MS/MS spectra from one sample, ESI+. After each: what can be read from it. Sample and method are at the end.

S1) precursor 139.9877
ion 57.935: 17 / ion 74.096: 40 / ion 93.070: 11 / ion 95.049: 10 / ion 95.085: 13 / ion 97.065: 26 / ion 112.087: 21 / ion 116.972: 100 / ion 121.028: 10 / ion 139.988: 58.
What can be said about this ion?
Reads as inorganic or metal-containing ion. This scan alone may not settle the call. It comes off at 8.1 min.

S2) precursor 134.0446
ion 74.024: 100 C2H4NO2+ (C2H4O2 lost) / ion 79.054: 10 / ion 88.039: 79 C3H6NO2+ (CH2O2 lost) / ion 93.070: 4 / ion 105.070: 7 / ion 107.049: 7 / ion 107.085: 5 / ion 116.034: 11 C4H6NO3+ (H2O lost) / ion 134.045: 8 C4H8NO4+ (precursor).
Identity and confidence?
[M+H]+ of C4H7NO4, probably Aspartic acid, NC(CC(=O)O)C(=O)O. Class: Carboxylic acids and derivatives. This scan alone may not settle the call. It comes off at 8.1 min.
Candidates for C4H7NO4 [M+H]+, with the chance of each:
Aspartic acid, NC(CC(=O)O)C(=O)O (0.76)
2-acetyloxy-2-aminoacetic acid, CC(=O)OC(N)C(=O)O (0.03)
not listed (0.21)

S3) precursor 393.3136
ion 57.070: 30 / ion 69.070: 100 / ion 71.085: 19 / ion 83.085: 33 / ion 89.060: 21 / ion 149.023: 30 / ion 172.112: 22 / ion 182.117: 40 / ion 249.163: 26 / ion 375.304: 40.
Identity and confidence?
Neutral losses: H2O to 375.304. Low-mass fragments fit 172.112 C12H14N+, 89.060 C4H9O2+, 83.085 C6H11+, 71.085 C5H11+, 69.070 C5H9+, 57.070 C4H9+. Formula candidates: C20H45N2O3S+ (score 0.13, explains 96%). It comes off at 8.1 min.

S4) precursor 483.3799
ion 86.096: 2 / ion 357.238: 4 / ion 453.369: 33 C29H50NaO2+ (CH2O lost) / ion 454.373: 6 / ion 483.379: 100 C30H52NaO3+ (precursor).
What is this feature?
The ion is C30H52NaO3+. Class: Prenol lipids. This scan alone may not settle the call. It comes off at 8.1 min.
Candidates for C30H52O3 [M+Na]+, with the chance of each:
Protopanaxadiol, CC(C)=CCCC(C)(O)C1CCC2(C)C1C(O)CC1C3(C)CCC(O)C(C)(C)C3CCC12C (0.29)
Panaxadiol, CC1(C)CCCC(C)(C2CCC3(C)C2C(O)CC2C4(C)CCC(O)C(C)(C)C4CCC23C)O1 (0.03)
not listed (0.68)

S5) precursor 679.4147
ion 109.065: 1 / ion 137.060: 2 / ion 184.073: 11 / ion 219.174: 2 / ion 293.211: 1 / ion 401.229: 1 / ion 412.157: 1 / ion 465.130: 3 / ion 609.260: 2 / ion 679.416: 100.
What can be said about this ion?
Low-mass fragments fit 137.060 C8H9O2+, 109.065 C7H9O+. It comes off at 8.1 min.

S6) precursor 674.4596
ion 83.049: 12 C5H7O+ / ion 163.111: 24 C11H15O+ / ion 219.174: 13 C15H23O+ from *Cc1cc(C(C)(C)C)c(O)c(C(C)(C)C)c1 / ion 267.122: 100 C14H19O5+ / ion 323.185: 95 C18H27O5+ / ion 415.174: 33 / ion 433.185: 25 C23H29O8+ / ion 471.237: 27 / ion 489.247: 23 C27H37O8+ / ion 527.299: 32.
What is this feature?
[M+NH4]+ of C39H60O8, probably CC(C)(C)c1cc(CCC(=O)OCC(CO)(CO)COC(=O)CCc2cc(C(C)(C)C)c(O)c(C(C)(C)C)c2)cc(C(C)(C)C)c1O. Class: Benzene and substituted derivatives. It comes off at 8.1 min.
Candidates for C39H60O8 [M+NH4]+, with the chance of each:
CC(C)(C)c1cc(CCC(=O)OCC(CO)(CO)COC(=O)CCc2cc(C(C)(C)C)c(O)c(C(C)(C)C)c2)cc(C(C)(C)C)c1O (0.77)
not listed (0.23)

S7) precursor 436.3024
ion 57.070: 3 C4H9+ / ion 69.070: 2 C5H9+ / ion 71.085: 3 C5H11+ / ion 89.060: 8 / ion 133.086: 3 / ion 135.117: 2 C10H15+ / ion 212.053: 3 C7H11NNaO5+ / ion 259.241: 5 C19H31+ / ion 324.177: 17 C15H27NNaO5+ / ion 436.302: 100 C23H43NNaO5+ (precursor).
What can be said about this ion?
Ion formula probably C23H43NNaO5+. This ion alone may not settle the call. It comes off at 8.1 min.

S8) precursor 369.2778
ion 95.085: 35 C7H11+ / ion 102.091: 44 / ion 107.049: 33 C7H7O+ / ion 107.085: 33 C8H11+ / ion 109.101: 44 C8H13+ / ion 136.076: 32 / ion 216.065: 32 / ion 248.055: 35 / ion 311.294: 37 / ion 352.190: 100.
Annotation?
Ion formula probably C25H37O2+. It comes off at 8.2 min.

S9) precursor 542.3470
ion 67.054: 80 C5H7+ / ion 81.070: 100 C6H9+ / ion 93.070: 26 C7H9+ / ion 95.085: 95 C7H11+ / ion 109.101: 43 C8H13+ / ion 133.065: 25 C9H9O+ / ion 161.059: 90 C10H9O2+ / ion 189.091: 24 C12H13O2+ / ion 208.096: 55 C11H14NO3+ / ion 248.091: 24 C13H14NO4+.
What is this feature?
Ion formula probably C32H48NO6+. It comes off at 8.2 min.

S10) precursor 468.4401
ion 62.060: 19 C2H8NO+ / ion 85.065: 8 C5H9O+ / ion 102.091: 20 C5H12NO+ / ion 123.117: 6 C9H15+ / ion 311.294: 47 C20H39O2+ / ion 312.297: 6 / ion 328.320: 11 C20H42NO2+ / ion 368.351: 76 C23H46NO2+ / ion 369.355: 11 / ion 468.440: 100 C29H58NO3+ (precursor).
Annotation?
Likely CCCCCCCCCCCCCCCCCC(=O)OCCN1C(C)(C)CC(O)CC1(C)C or a close isomer (C29H57NO3, [M+H]+). Class: Fatty Acyls. It comes off at 8.2 min.
Candidates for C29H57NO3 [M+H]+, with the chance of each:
CCCCCCCCCCCCCCCCCC(=O)OCCN1C(C)(C)CC(O)CC1(C)C (0.71)
not listed (0.29)

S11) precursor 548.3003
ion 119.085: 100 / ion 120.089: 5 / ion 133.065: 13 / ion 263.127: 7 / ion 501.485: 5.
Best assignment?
Formula candidates: C33H42NO6+ (score 0.71, explains 83%). Under C33H42NO6+: fragments: 263.127 C15H19O4+, 133.065 C9H9O+, 119.085 C9H11+. It comes off at 8.2 min.

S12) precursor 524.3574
ion 99.044: 8 C5H7O2+ / ion 121.028: 40 C7H5O2+ / ion 123.044: 9 C7H7O2+ / ion 125.060: 6 C7H9O2+ / ion 139.039: 14 C7H7O3+ / ion 151.039: 8 C8H7O3+ / ion 153.054: 100 C8H9O3+ / ion 170.154: 8 C10H20NO+ / ion 177.054: 21 C10H9O3+ / ion 195.065: 10 C10H11O4+.
Identity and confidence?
C29H50NO7+; most likely C29H46O7 as [M+NH4]+. No structure assigned. It comes off at 8.2 min.

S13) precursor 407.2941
ion 69.070: 100 C5H9+ / ion 83.085: 27 C6H11+ / ion 154.050: 83 / ion 199.111: 20 C14H15O+ / ion 210.112: 59 / ion 237.127: 25 C17H17O+ / ion 263.143: 57 C19H19O+ / ion 264.150: 42 C19H20O+• / ion 265.158: 22 C19H21O+ / ion 407.293: 42 C28H39O2+ (precursor).
Identity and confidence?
The ion is C28H39O2+. Class: Steroids and steroid derivatives. This scan alone may not settle the call. It comes off at 8.2 min.

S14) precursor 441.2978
ion 57.070: 22 C4H9+ / ion 69.070: 100 C5H9+ / ion 71.049: 7 C4H7O+ / ion 83.085: 29 C6H11+ / ion 95.085: 7 C7H11+ / ion 125.132: 31 C9H17+ / ion 191.106: 7 C12H15O2+ / ion 245.153: 9 C16H21O2+ / ion 315.231: 59 C21H31O2+ / ion 316.235: 9.
Which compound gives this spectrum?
C28H41O4+; most likely C28H40O4 as [M+H]+. No structure assigned. It comes off at 8.2 min.
Candidates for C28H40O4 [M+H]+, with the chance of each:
Jiangxienone, CC(C)C(C)C=CC(C)C1CCC2C(=CC(=O)OC3(C)CCC=CC3=O)C(=O)CCC21C (0.16)
not listed (0.84)

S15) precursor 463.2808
ion 171.137: 1 C10H19O2+ / ion 355.223: 26 C21H32NaO3+ / ion 356.227: 3 / ion 396.250: 1 / ion 463.281: 100 C28H40NaO4+ (precursor).
Best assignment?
C28H40NaO4+; most likely C28H40O4 as [M+Na]+. No structure assigned. It comes off at 8.2 min.
Candidates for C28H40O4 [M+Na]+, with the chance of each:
Jiangxienone, CC(C)C(C)C=CC(C)C1CCC2C(=CC(=O)OC3(C)CCC=CC3=O)C(=O)CCC21C (0.48)
not listed (0.52)

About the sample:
Sample origin: Alternaria
MS platform: Q Exactive
Study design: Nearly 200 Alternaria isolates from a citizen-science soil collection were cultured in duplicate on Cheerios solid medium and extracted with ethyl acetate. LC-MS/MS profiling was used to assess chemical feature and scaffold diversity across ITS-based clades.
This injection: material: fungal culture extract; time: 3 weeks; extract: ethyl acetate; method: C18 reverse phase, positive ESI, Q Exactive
Study: Chemical and Genetic Fungal Diversity
Keywords: LCMS, ALTERNARIA
